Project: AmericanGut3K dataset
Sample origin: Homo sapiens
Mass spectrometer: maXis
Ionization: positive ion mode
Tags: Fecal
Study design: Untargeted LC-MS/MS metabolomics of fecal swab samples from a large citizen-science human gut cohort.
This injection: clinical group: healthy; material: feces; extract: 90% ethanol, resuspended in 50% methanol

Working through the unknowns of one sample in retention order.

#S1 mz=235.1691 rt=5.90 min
235.169: 1000 C15H23O2+ precursor, 179.107: 148 C11H15O2+ (piece *c1cc(C=O)cc(C(C)(C)C)c1O), 203.031: 24, 180.107: 22, 123.046: 17,
176.137: 16, 157.975: 14, 219.136: 12, 217.099: 12, 134.072: 11,
220.145: 8
Call: [M+H]+ of C15H22O2, probably 3,5-Ditert-butyl-4-hydroxybenzaldehyde, CC(C)(C)c1cc(C=O)cc(C(C)(C)C)c1O. This scan alone may not settle the call. Confidence 0.74.
Structure candidates for C15H22O2 [M+H]+, most likely first: 3,5-Ditert-butyl-4-hydroxybenzaldehyde, CC(C)(C)c1cc(C=O)cc(C(C)(C)C)c1O 74%; 3,5-Di-tert-butylsalicylaldehyde, CC(C)(C)c1cc(C=O)c(O)c(C(C)(C)C)c1 11%; something else 15%

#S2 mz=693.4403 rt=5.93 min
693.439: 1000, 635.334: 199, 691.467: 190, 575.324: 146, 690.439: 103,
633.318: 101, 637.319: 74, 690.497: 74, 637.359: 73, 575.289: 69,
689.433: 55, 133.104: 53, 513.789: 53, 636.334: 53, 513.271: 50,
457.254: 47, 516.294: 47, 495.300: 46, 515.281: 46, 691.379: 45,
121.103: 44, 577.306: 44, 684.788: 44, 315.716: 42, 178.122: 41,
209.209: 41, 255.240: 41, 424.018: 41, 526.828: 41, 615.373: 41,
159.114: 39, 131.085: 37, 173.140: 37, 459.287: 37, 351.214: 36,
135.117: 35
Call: Fragments with one fitting formula: 135.117 C10H15+, 131.085 C10H11+.

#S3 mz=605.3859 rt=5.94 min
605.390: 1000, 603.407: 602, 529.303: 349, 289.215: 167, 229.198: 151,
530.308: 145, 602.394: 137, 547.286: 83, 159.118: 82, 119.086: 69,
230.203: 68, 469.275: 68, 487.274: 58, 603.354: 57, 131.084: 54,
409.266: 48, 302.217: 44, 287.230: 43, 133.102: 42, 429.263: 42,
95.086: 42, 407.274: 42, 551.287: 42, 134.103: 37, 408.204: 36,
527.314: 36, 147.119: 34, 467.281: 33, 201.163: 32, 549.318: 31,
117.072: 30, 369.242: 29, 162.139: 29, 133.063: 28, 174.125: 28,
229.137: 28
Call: Ion formula C29H58NaO11+; adduct and structure open. This ion alone may not settle the call.

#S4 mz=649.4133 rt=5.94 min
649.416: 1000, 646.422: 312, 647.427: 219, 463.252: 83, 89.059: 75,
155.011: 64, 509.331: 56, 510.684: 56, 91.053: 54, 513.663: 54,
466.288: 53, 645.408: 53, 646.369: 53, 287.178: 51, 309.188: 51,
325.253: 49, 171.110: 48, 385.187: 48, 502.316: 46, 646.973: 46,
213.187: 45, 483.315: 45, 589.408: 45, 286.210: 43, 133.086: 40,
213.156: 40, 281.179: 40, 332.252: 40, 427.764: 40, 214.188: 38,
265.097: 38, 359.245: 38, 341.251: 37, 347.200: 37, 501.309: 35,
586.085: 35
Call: Ion formula C31H62NaO12+; adduct and structure open. This ion alone may not settle the call.

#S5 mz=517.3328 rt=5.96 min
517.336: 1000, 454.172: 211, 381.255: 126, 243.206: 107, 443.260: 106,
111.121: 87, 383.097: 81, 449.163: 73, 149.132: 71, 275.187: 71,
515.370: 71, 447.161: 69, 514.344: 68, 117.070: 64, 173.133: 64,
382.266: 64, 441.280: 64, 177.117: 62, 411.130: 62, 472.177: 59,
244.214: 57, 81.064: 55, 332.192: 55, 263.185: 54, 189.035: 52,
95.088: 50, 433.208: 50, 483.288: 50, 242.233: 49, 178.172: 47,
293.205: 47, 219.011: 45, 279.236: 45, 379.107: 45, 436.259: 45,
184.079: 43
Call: Fragments with one fitting formula: 173.133 C13H17+, 149.132 C11H17+, 117.070 C9H9+.

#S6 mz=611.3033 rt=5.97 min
611.305: 1000 C29H48NaO12+ precursor, 551.283: 199, 609.323: 198, 491.263: 132, 431.240: 82 C23H36NaO6+,
552.283: 82, 229.194: 57, 549.301: 52 C28H46NaO9+, 371.218: 50 C21H32NaO4+, 489.282: 47,
159.117: 34 C12H15+, 492.267: 32, 550.302: 24, 131.085: 23 C10H11+, 107.085: 22 C8H11+,
117.070: 21 C9H9+, 121.097: 20, 145.102: 19, 133.099: 19, 372.222: 17,
369.240: 15 C22H34NaO3+, 173.132: 14 C13H17+, 311.203: 14, 119.084: 13, 225.180: 13,
132.091: 13, 269.221: 12, 531.305: 12, 137.129: 12, 289.214: 11,
432.237: 11, 551.226: 11, 95.088: 10, 146.104: 10, 147.116: 10 C11H15+,
135.116: 9 C10H15+
Call: Tentative composition C29H48NaO12+. This scan alone may not settle the call. Confidence 0.81.

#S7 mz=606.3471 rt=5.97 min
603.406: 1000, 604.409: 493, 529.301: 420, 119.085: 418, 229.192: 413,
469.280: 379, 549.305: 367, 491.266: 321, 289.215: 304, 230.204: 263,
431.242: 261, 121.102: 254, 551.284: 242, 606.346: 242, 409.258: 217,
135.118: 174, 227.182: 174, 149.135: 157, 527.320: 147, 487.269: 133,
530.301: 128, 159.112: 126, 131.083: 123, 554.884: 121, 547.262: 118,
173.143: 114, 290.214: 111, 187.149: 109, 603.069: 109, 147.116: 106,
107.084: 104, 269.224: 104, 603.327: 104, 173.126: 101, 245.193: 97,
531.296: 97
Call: Tentative composition C29H52NO12+. This ion alone may not settle the call.

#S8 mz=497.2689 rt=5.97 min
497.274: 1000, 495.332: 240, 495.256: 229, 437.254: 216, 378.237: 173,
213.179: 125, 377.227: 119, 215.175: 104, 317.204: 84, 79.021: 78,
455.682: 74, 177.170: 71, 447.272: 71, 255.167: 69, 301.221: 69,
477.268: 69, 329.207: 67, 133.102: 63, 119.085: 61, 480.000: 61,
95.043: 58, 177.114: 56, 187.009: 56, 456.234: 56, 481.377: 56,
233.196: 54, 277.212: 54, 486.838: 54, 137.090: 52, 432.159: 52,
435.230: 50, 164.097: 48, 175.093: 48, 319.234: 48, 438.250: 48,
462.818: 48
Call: Mass differences fit C6H12O6 to 317.204. Fragments with one fitting formula: 119.085 C9H11+.

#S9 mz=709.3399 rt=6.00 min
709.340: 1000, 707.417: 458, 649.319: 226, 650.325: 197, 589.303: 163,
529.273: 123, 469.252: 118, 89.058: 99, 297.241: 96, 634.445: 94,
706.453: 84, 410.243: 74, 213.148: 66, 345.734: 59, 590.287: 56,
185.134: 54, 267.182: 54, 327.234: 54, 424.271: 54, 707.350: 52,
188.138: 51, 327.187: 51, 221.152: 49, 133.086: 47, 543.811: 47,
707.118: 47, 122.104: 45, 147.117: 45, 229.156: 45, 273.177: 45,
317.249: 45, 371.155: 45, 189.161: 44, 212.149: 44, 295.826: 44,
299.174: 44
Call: Tentative composition C34H54NaO14+.

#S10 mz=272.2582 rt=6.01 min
272.259: 1000 C16H34NO2+ precursor, 230.247: 909 C14H32NO+, 212.238: 98 C14H30N+, 231.250: 61, 254.249: 61 C16H32NO+,
255.248: 43, 97.102: 30, 212.209: 26, 156.065: 26, 138.969: 24,
169.121: 23, 231.216: 21, 87.043: 18, 186.186: 16, 229.190: 16,
213.240: 16, 109.100: 15, 211.155: 13, 231.074: 13, 236.211: 11,
269.971: 11
Call: Ion formula C16H34NO2+; adduct and structure open. This scan alone may not settle the call. Confidence 0.97.

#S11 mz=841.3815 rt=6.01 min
841.386: 1000 C41H54N8NaO10+ precursor, 839.406: 354, 781.366: 245, 721.342: 195, 279.211: 135 C21H27+,
779.386: 127 C40H52N8NaO7+, 782.357: 97 C40H51N6NaO9+•, 121.098: 72, 780.406: 69, 661.323: 62,
837.388: 54, 197.117: 51 C11H17O3+, 167.087: 50, 225.163: 50 C17H21+, 539.290: 49,
541.279: 49, 599.337: 49, 171.114: 48, 280.210: 46, 481.240: 46,
722.351: 46, 601.331: 45, 145.099: 38, 784.360: 38, 482.277: 37,
133.102: 37, 562.285: 37, 439.236: 36, 154.075: 35, 399.261: 34,
419.260: 33, 339.207: 32, 159.116: 30 C12H15+, 542.293: 30, 782.434: 30,
109.065: 29 C7H9O+
Call: Tentative composition C41H54N8NaO10+. This scan alone may not settle the call. Confidence 0.72.

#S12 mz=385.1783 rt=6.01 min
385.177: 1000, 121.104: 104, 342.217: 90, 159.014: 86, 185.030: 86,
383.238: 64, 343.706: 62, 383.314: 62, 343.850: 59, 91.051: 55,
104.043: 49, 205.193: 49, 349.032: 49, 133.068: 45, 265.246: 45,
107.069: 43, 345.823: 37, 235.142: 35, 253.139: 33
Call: Tentative composition C21H25N2O5+. This scan alone may not settle the call.

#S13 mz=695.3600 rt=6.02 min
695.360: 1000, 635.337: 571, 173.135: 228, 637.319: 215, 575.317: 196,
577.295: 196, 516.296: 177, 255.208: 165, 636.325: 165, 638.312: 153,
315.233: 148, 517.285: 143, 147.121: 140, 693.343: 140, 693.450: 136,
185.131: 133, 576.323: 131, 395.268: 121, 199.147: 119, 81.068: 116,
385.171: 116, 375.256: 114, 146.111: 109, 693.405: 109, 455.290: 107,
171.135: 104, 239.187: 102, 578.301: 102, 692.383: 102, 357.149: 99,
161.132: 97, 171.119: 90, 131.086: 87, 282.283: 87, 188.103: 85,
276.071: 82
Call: Tentative composition C36H55O13+. This scan alone may not settle the call.

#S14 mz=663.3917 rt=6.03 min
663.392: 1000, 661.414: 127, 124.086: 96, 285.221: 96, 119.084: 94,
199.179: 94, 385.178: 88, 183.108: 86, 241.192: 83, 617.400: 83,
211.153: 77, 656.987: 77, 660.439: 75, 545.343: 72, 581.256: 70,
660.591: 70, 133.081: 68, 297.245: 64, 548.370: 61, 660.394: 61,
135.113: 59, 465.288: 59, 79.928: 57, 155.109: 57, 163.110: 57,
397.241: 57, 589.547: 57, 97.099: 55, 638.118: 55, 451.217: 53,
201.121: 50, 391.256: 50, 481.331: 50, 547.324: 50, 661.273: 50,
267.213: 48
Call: Tentative composition C33H59O13+. This scan alone may not settle the call.

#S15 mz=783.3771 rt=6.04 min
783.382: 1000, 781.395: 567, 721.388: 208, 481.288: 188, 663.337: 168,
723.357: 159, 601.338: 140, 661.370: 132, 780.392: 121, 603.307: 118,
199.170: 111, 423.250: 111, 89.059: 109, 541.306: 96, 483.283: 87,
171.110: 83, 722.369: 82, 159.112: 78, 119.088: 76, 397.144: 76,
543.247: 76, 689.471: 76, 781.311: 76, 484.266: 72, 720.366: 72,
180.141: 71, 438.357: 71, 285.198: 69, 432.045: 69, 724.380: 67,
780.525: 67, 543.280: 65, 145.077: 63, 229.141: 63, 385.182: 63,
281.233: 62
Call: Mass differences fit C2H4O2 to 723.357. Fragments with one fitting formula: 89.059 C4H9O2+.

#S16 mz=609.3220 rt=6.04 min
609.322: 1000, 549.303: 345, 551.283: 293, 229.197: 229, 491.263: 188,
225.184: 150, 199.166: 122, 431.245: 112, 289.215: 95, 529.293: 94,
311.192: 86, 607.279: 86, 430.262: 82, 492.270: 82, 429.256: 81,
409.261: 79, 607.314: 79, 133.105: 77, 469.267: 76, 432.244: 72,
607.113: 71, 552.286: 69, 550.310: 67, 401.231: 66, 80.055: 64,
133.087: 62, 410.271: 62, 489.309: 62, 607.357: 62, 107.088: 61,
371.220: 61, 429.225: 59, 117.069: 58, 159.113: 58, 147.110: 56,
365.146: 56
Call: Mass differences fit C6H12O6 to 429.256. Fragments with one fitting formula: 133.087 C6H13O3+, 117.069 C9H9+.
